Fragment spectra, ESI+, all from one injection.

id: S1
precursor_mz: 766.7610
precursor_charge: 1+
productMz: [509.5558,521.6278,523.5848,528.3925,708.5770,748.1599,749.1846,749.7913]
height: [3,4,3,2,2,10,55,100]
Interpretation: Best ion formula, uncertain: C49H100NO4+. This scan alone may not settle the call. Elutes at 1735 s.

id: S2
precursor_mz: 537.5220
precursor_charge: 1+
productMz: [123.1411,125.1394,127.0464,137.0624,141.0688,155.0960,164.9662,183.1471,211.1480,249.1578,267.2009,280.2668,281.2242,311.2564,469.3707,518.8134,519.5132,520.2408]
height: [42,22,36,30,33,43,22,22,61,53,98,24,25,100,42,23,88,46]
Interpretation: Best ion formula, uncertain: C35H69O3+. Elutes at 1757 s.

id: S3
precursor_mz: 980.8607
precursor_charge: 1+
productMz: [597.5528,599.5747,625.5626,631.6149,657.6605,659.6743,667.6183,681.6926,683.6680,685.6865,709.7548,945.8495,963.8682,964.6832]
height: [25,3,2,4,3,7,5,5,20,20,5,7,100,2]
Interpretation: Best ion formula, uncertain: C63H114NO6+. Elutes at 1719 s.

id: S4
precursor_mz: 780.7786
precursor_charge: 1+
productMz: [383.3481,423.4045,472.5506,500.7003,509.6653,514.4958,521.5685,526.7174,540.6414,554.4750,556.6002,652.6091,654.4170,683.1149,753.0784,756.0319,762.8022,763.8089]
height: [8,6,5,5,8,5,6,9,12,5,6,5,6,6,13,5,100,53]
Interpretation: Best ion formula, uncertain: C50H102NO4+. This scan alone may not settle the call. Elutes at 1763 s.

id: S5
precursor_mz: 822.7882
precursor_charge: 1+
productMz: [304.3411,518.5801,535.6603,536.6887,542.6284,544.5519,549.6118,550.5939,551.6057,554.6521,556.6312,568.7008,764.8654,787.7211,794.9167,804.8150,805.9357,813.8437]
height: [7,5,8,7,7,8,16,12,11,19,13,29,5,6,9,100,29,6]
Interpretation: Best ion formula, uncertain: C52H104NO5+. This scan alone may not settle the call. Elutes at 1737 s.

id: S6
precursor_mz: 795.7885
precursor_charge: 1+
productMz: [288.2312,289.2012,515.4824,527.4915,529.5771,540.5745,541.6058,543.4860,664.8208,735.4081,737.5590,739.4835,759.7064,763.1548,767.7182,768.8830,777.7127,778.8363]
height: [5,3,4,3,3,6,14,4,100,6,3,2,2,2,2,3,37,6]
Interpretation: Best ion formula, uncertain: C50H103N2O4+. This ion alone may not settle the call. Elutes at 1755 s.

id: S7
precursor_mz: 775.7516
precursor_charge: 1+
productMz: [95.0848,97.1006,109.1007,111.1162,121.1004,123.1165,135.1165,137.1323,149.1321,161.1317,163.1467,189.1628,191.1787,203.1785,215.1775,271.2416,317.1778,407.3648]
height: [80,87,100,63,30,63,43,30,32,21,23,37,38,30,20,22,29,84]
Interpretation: Best ion formula, uncertain: C51H99O4+. This ion alone may not settle the call. Elutes at 1747 s.
Assigned peaks: 95.0848: C7H11+ | 97.1006: C7H13+ | 109.1007: C8H13+ | 111.1162: C8H15+ | 121.1004: C9H13+ | 123.1165: C9H15+ | 135.1165: C10H15+ | 137.1323: C10H17+ | 149.1321: C11H17+ | 161.1317: C12H17+ | 163.1467: C12H19+ | 189.1628: C14H21+ | 191.1787: C14H23+ | 203.1785: C15H23+ | 271.2416: C20H31+ | 407.3648: C30H47+

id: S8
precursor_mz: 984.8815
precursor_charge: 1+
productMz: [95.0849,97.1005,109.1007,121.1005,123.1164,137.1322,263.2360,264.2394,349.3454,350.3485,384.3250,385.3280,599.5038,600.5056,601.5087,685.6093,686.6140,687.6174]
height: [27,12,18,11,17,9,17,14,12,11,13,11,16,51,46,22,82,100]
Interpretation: Best ion formula, uncertain: C63H116NO6+. What was isolated is the M+2 isotope of that ion. Elutes at 1745 s.

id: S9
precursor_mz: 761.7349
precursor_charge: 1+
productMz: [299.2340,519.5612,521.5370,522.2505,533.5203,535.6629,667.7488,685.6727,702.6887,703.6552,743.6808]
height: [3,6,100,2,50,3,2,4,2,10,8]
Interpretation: Best ion formula, uncertain: C50H97O4+. This scan alone may not settle the call. Much of the strong signal is not assigned to this ion. Elutes at 1722 s.

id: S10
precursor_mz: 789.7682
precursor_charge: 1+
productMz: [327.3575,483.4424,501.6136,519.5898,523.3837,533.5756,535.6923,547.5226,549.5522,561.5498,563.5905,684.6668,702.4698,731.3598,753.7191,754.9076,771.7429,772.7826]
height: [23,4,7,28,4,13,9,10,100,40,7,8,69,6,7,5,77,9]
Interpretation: Best ion formula, uncertain: C52H101O4+. This ion alone may not settle the call. Elutes at 1762 s.

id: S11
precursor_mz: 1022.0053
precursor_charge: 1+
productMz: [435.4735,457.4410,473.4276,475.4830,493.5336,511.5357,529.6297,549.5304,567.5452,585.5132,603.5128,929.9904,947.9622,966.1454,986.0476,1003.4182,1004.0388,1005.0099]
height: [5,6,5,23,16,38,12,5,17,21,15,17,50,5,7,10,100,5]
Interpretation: Best ion formula, uncertain: C66H133O6+. This scan alone may not settle the call. Much of the strong signal is not assigned to this ion. Elutes at 1734 s.

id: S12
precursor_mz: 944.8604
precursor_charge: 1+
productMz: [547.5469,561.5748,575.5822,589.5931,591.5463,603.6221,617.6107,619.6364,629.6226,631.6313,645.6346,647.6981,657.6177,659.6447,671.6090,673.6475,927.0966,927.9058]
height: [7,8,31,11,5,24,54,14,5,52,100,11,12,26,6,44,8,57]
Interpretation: Best ion formula, uncertain: C60H114NO6+. Elutes at 1755 s.

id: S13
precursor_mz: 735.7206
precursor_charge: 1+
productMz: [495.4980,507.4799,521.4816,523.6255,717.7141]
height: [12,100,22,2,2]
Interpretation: Best ion formula, uncertain: C48H95O4+. This scan alone may not settle the call. Elutes at 1729 s.

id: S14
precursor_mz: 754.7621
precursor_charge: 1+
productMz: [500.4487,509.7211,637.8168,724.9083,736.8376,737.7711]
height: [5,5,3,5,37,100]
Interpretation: Best ion formula, uncertain: C48H100NO4+. This scan alone may not settle the call. Elutes at 1750 s.

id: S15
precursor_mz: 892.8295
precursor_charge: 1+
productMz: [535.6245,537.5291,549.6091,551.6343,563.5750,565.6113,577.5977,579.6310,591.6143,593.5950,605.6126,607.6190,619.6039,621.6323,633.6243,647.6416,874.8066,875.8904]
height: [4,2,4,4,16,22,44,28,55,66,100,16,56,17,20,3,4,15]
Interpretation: Best ion formula, uncertain: C56H110NO6+. This scan alone may not settle the call. Elutes at 1751 s.

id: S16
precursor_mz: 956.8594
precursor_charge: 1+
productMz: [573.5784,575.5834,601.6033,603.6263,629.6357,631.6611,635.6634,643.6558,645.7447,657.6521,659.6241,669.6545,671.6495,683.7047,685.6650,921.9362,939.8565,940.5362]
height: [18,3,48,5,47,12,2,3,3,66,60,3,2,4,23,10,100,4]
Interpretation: Best ion formula, uncertain: C61H114NO6+. Elutes at 1739 s.

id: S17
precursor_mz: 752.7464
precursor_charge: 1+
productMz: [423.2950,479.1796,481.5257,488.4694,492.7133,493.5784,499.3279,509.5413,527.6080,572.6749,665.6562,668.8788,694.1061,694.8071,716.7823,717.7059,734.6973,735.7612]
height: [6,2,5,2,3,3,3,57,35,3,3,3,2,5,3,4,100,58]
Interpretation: Best ion formula, uncertain: C48H98NO4+. This scan alone may not settle the call. Elutes at 1718 s.

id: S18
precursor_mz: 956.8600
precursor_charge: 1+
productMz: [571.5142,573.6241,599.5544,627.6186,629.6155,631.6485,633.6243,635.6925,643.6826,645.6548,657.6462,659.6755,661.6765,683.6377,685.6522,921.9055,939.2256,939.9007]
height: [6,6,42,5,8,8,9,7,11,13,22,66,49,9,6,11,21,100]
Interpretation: Best ion formula, uncertain: C61H114NO6+. Elutes at 1759 s.

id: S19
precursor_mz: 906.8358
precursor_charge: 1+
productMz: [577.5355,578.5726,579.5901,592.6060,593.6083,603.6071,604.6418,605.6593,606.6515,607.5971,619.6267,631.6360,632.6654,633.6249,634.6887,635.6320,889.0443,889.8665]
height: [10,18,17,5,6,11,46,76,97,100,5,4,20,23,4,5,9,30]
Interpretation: Best ion formula, uncertain: C57H110NO6+. What was isolated is the M+2 isotope of that ion. Elutes at 1738 s.

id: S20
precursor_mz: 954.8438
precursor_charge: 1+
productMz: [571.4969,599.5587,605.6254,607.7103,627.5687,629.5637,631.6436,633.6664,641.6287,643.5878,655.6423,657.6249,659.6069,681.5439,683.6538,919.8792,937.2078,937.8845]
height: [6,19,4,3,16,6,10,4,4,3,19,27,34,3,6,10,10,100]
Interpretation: Best ion formula, uncertain: C61H112NO6+. Elutes at 1717 s.

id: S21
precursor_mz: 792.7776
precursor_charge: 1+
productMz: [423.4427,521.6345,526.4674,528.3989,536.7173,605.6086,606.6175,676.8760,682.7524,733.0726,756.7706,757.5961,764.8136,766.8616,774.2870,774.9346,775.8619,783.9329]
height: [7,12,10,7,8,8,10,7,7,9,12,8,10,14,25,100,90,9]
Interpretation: Best ion formula, uncertain: C51H102NO4+. This scan alone may not settle the call. Elutes at 1743 s.

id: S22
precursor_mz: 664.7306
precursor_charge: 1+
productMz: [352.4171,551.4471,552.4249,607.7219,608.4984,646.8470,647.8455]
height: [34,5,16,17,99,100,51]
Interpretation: Reads as inorganic or metal-containing ion. This scan alone may not settle the call. Elutes at 1746 s.

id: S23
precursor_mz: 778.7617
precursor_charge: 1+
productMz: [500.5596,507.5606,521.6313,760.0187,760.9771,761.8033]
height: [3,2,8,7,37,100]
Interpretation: Best ion formula, uncertain: C50H100NO4+. This scan alone may not settle the call. Much of the strong signal is not assigned to this ion. Elutes at 1720 s.

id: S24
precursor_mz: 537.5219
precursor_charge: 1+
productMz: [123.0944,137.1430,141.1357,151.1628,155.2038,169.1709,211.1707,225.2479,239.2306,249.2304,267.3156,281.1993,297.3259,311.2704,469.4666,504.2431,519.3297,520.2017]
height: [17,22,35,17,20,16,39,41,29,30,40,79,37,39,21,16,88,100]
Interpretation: Best ion formula, uncertain: C35H69O3+. This scan alone may not settle the call. Elutes at 1733 s.

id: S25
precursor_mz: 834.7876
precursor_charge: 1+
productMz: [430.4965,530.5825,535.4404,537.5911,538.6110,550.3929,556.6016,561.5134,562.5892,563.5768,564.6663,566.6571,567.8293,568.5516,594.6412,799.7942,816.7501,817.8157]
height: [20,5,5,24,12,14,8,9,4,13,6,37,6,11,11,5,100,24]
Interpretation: Best ion formula, uncertain: C53H104NO5+. Elutes at 1735 s.

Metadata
Source given for the study: soil microbial community
MS platform: LTQ Orbitrap Velos Pro
Material: arid grassland soil
Time: 0 min after wet-up
Method: LC-MS/MS positive mode, reversed-phase lipidomics
Treatment: dry soil, no rewetting
Dataset: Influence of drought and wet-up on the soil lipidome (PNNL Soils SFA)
Keywords: soil lipidomics, drought, wet-up
Accession: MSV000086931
